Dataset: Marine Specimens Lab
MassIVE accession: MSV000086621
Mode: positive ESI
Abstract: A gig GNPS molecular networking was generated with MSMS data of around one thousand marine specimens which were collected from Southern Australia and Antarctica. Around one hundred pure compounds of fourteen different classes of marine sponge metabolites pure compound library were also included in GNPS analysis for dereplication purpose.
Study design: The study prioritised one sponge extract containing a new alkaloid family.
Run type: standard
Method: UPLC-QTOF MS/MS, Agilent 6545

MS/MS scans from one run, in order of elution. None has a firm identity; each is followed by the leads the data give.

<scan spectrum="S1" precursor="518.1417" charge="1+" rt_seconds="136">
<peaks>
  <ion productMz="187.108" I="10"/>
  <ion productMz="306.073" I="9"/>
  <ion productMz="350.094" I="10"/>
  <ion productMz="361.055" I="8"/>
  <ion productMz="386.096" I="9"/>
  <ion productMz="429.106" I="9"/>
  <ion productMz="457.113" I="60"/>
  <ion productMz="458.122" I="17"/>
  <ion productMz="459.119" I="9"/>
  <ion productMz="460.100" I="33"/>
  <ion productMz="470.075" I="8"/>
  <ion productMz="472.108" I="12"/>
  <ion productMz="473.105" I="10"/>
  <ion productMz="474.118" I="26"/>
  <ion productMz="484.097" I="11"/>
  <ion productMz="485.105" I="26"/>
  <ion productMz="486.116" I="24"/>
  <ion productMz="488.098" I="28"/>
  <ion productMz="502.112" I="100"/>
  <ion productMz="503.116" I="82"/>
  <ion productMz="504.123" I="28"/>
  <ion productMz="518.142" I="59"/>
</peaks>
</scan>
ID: Neutral losses: CH4O to 486.116, C2H4O2 to 458.122.

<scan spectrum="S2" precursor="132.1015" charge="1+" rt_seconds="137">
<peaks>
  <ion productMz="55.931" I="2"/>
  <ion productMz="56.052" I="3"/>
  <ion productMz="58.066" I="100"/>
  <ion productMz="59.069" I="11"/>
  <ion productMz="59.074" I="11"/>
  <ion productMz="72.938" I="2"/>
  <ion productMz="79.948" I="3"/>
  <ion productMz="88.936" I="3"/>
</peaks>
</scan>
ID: Ion C6H14NO2+, likely [M+H]+ of C6H13NO2; structure open. This scan alone may not settle the call.
Peak assignments: m/z 58.066 C3H8N+
Ranked candidates for C6H13NO2 [M+H]+: Alanine betaine, CC(C(=O)[O-])[N+](C)(C)C: 0.25; other: 0.75

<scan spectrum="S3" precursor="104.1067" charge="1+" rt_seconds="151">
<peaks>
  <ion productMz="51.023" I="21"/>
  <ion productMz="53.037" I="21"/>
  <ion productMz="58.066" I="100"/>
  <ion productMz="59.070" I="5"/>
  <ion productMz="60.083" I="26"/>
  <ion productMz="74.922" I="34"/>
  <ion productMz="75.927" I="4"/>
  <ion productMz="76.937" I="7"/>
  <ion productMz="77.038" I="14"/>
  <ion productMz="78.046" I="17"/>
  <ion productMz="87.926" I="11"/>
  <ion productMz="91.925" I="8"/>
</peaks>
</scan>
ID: Composition C5H14NO+; not identified further. This scan alone may not settle the call.

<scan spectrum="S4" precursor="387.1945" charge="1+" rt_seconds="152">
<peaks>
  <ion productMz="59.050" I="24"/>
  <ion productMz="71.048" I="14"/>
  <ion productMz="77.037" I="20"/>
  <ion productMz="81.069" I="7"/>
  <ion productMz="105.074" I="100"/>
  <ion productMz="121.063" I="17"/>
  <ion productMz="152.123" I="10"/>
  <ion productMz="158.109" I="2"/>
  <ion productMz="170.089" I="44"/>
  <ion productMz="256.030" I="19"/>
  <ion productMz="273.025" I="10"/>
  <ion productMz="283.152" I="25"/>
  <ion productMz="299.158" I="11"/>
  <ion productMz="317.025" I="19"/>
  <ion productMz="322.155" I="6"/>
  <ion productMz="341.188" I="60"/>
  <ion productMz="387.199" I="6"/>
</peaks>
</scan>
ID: Neutral losses: CH2O2 to 341.188. Fragments with one fitting formula: 59.050 C3H7O+.

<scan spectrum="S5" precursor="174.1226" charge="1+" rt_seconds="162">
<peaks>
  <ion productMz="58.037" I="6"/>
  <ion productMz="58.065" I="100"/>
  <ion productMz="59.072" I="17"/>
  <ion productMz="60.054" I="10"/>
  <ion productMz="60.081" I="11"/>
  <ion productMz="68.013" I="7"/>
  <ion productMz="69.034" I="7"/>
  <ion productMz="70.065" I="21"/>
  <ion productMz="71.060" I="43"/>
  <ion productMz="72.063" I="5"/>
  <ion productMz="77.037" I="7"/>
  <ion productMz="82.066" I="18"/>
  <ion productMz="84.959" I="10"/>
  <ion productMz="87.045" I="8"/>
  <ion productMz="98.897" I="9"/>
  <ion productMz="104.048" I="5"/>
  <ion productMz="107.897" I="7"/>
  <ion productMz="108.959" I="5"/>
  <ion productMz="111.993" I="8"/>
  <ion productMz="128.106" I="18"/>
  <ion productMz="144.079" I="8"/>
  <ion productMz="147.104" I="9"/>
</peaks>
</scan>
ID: Ion C7H16N3O2+, likely [M+H]+ of C7H15N3O2; structure open.
Peak assignments: m/z 58.065 C3H8N+; m/z 60.081 C3H10N+; m/z 68.013 C3H2NO+; m/z 69.034 C4H5O+; m/z 70.065 C4H8N+; m/z 71.060 C3H7N2+; m/z 77.037 C6H5+; m/z 82.066 C5H8N+; m/z 87.045 C4H7O2+

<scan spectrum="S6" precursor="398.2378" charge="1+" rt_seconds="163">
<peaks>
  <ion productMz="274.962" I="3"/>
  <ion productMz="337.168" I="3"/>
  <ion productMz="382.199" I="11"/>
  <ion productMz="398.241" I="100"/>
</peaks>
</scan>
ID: Composition C21H33N3NaO3+; not identified further. Another ion of the same compound would help confirm this.

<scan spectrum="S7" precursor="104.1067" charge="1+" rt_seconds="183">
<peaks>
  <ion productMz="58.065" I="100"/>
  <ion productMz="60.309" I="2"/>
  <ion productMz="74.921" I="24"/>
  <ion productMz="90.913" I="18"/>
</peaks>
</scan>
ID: Composition C5H14NO+; not identified further.
Peak assignments: m/z 58.065 C3H8N+

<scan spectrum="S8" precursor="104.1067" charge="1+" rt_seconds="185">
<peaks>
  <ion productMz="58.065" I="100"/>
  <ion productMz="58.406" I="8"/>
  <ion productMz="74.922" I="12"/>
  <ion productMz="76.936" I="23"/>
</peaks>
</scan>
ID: Composition C5H14NO+; not identified further.
Peak assignments: m/z 58.065 C3H8N+

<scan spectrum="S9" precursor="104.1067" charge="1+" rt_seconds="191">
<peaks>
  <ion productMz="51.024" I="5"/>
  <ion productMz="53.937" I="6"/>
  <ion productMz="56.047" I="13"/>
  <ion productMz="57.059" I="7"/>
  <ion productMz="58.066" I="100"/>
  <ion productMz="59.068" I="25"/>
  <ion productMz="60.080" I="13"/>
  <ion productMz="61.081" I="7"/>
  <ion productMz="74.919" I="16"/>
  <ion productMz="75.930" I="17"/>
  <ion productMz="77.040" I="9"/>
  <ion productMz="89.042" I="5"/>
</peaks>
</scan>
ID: Composition C5H14NO+; not identified further. Likely class: Organonitrogen compounds. This scan alone may not settle the call.
Peak assignments: m/z 58.066 C3H8N+; m/z 60.080 C3H10N+

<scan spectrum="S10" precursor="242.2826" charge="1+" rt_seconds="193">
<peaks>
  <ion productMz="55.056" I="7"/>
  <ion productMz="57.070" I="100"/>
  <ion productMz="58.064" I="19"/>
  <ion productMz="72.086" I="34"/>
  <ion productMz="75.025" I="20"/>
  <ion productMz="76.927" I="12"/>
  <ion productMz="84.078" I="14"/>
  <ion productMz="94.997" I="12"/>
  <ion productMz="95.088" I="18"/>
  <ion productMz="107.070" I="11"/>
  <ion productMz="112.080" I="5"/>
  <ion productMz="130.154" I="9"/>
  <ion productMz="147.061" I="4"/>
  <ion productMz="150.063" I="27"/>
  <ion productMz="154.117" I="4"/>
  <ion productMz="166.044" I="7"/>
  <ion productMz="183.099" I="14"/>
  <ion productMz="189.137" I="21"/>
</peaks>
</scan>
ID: Tentative composition C16H36N+. Some main peaks are unassigned, so the spectrum may be mixed.

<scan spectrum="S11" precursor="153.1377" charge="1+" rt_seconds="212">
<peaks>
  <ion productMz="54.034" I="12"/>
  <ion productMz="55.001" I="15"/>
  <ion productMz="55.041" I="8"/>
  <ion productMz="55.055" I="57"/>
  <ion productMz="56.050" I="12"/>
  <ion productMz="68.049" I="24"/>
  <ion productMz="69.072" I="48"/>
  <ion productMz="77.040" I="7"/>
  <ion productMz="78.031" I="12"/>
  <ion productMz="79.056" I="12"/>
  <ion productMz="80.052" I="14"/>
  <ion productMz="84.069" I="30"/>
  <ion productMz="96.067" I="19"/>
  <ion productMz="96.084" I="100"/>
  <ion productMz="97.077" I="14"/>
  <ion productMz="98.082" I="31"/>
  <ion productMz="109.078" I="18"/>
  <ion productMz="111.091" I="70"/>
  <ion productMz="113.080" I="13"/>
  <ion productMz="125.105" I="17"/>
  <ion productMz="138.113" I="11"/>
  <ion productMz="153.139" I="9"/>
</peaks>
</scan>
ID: Composition C9H17N2+; not identified further. This scan alone may not settle the call. Some main peaks are unassigned, so the spectrum may be mixed.

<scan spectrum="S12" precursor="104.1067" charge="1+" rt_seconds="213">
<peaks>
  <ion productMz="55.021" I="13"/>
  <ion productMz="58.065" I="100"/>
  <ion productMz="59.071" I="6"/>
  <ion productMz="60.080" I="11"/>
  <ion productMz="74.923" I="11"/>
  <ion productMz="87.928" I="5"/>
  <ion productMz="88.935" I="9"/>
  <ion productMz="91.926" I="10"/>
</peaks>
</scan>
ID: Composition C5H14NO+; not identified further. Likely class: Organonitrogen compounds. This scan alone may not settle the call.
Peak assignments: m/z 58.065 C3H8N+; m/z 60.080 C3H10N+

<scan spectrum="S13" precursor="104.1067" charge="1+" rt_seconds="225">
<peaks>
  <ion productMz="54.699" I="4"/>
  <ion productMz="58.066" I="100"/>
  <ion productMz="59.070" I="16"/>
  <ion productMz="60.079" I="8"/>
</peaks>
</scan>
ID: Composition C5H14NO+; not identified further. Likely class: Organonitrogen compounds.
Peak assignments: m/z 58.066 C3H8N+

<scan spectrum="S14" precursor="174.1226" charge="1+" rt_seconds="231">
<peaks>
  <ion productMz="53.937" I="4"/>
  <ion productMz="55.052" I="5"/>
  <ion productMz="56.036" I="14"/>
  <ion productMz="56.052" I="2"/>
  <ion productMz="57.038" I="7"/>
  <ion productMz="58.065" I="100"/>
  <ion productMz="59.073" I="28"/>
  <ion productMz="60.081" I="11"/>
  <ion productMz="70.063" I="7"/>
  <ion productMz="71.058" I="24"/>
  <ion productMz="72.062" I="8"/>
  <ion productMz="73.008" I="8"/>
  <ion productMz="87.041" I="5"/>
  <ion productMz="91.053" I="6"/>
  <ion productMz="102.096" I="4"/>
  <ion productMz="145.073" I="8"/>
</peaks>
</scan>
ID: Tentative composition C7H16N3O2+.
Peak assignments: m/z 58.065 C3H8N+; m/z 60.081 C3H10N+

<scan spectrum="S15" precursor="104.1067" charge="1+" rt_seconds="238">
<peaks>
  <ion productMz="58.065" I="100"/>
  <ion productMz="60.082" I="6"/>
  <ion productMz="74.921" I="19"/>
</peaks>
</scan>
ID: Composition C5H14NO+; not identified further. Likely class: Organonitrogen compounds.
Peak assignments: m/z 58.065 C3H8N+

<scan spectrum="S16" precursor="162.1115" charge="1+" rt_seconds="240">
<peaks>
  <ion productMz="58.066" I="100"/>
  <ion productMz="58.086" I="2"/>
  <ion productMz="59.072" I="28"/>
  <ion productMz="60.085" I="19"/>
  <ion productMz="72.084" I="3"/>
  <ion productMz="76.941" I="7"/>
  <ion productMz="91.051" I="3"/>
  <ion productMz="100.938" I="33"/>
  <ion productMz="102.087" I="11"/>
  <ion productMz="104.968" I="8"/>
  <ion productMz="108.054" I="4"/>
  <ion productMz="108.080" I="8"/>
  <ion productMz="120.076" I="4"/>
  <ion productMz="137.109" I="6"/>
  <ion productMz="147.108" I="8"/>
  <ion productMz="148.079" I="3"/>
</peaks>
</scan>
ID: Composition C7H16NO3+; not identified further. This scan alone may not settle the call.
Peak assignments: m/z 58.066 C3H8N+; m/z 108.080 C7H10N+

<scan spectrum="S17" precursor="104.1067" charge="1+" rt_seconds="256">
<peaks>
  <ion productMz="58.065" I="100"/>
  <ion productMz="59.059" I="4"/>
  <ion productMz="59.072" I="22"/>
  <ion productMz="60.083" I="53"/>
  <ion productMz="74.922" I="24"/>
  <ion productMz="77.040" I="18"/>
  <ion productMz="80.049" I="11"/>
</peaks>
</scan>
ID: Composition C5H14NO+; not identified further. This scan alone may not settle the call.

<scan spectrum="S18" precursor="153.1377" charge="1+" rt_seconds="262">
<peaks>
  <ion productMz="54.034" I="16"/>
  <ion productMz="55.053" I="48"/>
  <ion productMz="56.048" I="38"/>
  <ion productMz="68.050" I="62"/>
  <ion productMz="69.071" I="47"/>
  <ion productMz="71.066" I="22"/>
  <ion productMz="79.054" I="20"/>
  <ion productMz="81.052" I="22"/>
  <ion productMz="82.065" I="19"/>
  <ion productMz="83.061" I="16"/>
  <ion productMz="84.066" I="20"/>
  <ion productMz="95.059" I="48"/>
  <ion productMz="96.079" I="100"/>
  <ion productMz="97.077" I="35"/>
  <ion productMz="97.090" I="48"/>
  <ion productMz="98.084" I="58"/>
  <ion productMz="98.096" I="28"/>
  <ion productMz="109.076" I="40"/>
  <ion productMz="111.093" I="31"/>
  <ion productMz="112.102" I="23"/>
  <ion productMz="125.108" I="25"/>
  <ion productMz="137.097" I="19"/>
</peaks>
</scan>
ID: Composition C9H17N2+; not identified further.
Peak assignments: m/z 54.034 C3H4N+; m/z 55.053 C4H7+; m/z 56.048 C3H6N+; m/z 68.050 C4H6N+; m/z 69.071 C5H9+; m/z 79.054 C6H7+; m/z 82.065 C5H8N+; m/z 83.061 C4H7N2+; m/z 95.059 C5H7N2+; m/z 97.077 C5H9N2+; m/z 98.096 C6H12N+; m/z 109.076 C6H9N2+; m/z 111.093 C6H11N2+; m/z 125.108 C7H13N2+
